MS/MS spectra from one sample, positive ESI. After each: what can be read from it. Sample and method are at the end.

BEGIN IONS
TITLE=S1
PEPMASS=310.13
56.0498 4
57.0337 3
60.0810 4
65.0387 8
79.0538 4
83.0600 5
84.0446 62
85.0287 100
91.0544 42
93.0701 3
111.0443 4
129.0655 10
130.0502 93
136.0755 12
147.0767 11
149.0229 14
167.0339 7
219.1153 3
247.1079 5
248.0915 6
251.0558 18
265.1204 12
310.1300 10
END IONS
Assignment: Low-mass fragments fit 136.0755 C8H10NO+, 130.0502 C5H8NO3+, 129.0655 C5H9N2O2+, 91.0544 C7H7+, 85.0287 C4H5O2+, 84.0446 C4H6NO+, 83.0600 C4H7N2+, 65.0387 C5H5+. Commonly read as 91.0544 (benzyl or tropylium), 85.0287 (the acylcarnitine marker), 84.0446 (glutamate or glutamine fragment), though other structures fit. tR 436 s.

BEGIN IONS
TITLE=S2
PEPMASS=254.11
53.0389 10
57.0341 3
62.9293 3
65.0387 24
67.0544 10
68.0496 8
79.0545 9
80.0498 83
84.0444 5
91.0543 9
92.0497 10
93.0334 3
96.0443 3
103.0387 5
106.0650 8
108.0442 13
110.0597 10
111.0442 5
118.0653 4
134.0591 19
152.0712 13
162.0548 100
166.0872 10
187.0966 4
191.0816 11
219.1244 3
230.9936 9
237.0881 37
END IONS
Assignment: Low-mass fragments fit 111.0442 C6H7O2+, 110.0597 C6H8NO+, 80.0498 C5H6N+, 68.0496 C4H6N+, 67.0544 C5H7+, 65.0387 C5H5+, 53.0389 C4H5+. tR 441 s.

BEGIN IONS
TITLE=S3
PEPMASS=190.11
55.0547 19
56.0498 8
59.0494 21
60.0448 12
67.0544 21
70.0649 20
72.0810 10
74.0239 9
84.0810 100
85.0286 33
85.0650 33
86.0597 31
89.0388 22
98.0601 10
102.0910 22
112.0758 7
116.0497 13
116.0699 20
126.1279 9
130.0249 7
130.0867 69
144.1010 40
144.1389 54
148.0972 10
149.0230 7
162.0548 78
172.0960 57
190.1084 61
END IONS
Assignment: Low-mass fragments fit 126.1279 C8H16N+, 116.0497 C8H6N+, 84.0810 C5H10N+, 72.0810 C4H10N+, 70.0649 C4H8N+, 67.0544 C5H7+, 56.0498 C3H6N+, 55.0547 C4H7+. Commonly read as 84.0810 (lysine or pipecolate immonium), 70.0649 (proline immonium), though other structures fit. tR 439 s.

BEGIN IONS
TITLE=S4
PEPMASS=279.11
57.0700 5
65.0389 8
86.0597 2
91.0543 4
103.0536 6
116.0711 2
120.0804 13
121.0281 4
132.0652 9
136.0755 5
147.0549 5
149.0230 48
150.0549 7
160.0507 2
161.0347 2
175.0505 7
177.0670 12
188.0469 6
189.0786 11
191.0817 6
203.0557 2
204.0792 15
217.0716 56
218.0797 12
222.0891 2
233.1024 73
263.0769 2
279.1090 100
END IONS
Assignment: Low-mass fragments fit 147.0549 C8H7N2O+, 136.0755 C8H10NO+, 132.0652 C5H10NO3+, 121.0281 C7H5O2+, 120.0804 C8H10N+, 91.0543 C7H7+, 65.0389 C5H5+, 57.0700 C4H9+. Commonly read as 120.0804 (phenylalanine immonium), though other structures fit. tR 440 s.

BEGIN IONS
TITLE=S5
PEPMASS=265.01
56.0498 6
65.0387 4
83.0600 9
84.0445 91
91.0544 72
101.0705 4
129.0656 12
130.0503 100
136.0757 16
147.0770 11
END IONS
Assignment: Low-mass fragments fit 56.0498 C3H6N+. tR 423 s.

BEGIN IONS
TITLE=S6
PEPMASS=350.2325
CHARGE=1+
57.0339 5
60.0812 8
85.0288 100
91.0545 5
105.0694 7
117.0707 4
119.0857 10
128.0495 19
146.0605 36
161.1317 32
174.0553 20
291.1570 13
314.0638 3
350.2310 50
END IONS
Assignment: Low-mass fragments fit 128.0495 C9H6N+, 119.0857 C9H11+, 91.0545 C7H7+, 85.0288 C4H5O2+, 60.0812 C3H10N+, 57.0339 C3H5O+. Commonly read as 85.0288 (the acylcarnitine marker), though other structures fit. tR 421 s.

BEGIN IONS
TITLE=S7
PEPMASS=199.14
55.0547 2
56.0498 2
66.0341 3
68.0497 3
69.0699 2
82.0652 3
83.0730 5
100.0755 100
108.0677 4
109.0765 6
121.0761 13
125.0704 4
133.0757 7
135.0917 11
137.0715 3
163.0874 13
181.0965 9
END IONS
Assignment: The ion at 100.0755 would be the monomer if this is a proton-bound dimer. tR 427 s.

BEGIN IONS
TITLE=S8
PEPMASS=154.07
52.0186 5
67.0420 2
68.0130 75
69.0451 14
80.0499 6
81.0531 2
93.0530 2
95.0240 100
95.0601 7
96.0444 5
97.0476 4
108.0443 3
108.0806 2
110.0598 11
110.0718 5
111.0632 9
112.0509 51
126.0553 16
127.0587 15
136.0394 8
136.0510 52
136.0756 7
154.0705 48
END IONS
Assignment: Low-mass fragments fit 80.0499 C5H6N+, 52.0186 C3H2N+. tR 444 s.

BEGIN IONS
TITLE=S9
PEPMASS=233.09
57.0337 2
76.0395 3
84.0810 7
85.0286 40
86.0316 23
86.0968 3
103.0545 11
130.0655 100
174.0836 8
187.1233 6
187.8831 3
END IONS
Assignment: Low-mass fragments fit 103.0545 C8H7+, 85.0286 C4H5O2+, 84.0810 C5H10N+. tR 441 s.

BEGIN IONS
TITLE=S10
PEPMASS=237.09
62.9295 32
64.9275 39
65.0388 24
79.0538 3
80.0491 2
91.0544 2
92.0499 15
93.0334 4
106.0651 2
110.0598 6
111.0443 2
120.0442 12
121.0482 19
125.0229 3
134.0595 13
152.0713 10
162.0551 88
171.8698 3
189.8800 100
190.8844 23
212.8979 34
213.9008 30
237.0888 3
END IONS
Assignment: Low-mass fragments fit 92.0499 C6H6N+, 65.0388 C5H5+. tR 442 s.

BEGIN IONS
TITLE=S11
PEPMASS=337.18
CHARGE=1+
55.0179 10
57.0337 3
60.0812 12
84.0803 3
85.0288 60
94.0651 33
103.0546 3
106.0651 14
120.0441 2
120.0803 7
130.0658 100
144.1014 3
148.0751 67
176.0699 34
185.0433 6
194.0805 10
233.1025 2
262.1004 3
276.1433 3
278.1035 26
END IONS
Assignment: Low-mass fragments fit 106.0651 C7H8N+, 94.0651 C6H8N+, 85.0288 C4H5O2+, 60.0812 C3H10N+, 55.0179 C3H3O+. Commonly read as 85.0288 (the acylcarnitine marker), though other structures fit. tR 430 s.

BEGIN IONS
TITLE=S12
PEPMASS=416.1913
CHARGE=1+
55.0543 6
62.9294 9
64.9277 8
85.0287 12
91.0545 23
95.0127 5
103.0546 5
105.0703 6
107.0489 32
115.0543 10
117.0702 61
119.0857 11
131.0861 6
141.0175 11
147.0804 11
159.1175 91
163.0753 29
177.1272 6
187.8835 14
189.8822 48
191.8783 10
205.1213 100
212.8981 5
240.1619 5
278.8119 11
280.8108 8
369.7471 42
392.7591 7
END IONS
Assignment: Low-mass fragments fit 119.0857 C9H11+, 117.0702 C9H9+, 115.0543 C9H7+, 107.0489 C7H7O+, 105.0703 C8H9+, 91.0545 C7H7+, 85.0287 C4H5O2+, 55.0543 C4H7+. Commonly read as 91.0545 (benzyl or tropylium), though other structures fit. tR 427 s.

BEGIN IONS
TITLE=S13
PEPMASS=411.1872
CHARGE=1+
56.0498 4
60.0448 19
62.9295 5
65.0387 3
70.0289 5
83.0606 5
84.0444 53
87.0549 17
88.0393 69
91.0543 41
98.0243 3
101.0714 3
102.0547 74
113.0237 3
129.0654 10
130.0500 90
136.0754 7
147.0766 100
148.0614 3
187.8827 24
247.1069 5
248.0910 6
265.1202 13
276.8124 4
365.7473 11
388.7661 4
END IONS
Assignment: Low-mass fragments fit 147.0766 C5H11N2O3+, 136.0754 C8H10NO+, 130.0500 C5H8NO3+, 102.0547 C4H8NO2+, 91.0543 C7H7+, 88.0393 C3H6NO2+, 87.0549 C3H7N2O+, 84.0444 C4H6NO+, 60.0448 C2H6NO+. Commonly read as 91.0543 (benzyl or tropylium), 84.0444 (glutamate or glutamine fragment), though other structures fit. tR 426 s.

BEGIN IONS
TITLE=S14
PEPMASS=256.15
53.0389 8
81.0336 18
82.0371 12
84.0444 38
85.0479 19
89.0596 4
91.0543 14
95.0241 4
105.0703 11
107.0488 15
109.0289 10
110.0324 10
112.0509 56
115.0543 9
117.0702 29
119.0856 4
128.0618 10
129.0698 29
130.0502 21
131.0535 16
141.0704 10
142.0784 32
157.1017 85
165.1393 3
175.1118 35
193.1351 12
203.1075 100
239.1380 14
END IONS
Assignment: Low-mass fragments fit 112.0509 C4H6N3O+, 105.0703 C8H9+, 53.0389 C4H5+. tR 426 s.

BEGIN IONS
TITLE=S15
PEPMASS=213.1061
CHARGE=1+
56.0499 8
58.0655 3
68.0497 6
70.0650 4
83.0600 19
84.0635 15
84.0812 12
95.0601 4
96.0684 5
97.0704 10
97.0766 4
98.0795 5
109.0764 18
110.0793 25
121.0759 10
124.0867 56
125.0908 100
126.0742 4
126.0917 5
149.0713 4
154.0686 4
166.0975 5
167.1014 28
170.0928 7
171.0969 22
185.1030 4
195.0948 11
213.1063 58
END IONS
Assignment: Ion formula C9H14N3O3+; adduct and structure open. The selected precursor is its M+1 isotope peak. tR 442 s.

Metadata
Sample origin: Homo sapiens
Mass spectrometer: Q Exactive
Smoking: NonSmoker
Clinical group: resistant hypertension patients
Extract: chloroform/methanol/water (1:3:1)
Material: urine
Method: pHILIC, Q Exactive, positive mode MS/MS
Title: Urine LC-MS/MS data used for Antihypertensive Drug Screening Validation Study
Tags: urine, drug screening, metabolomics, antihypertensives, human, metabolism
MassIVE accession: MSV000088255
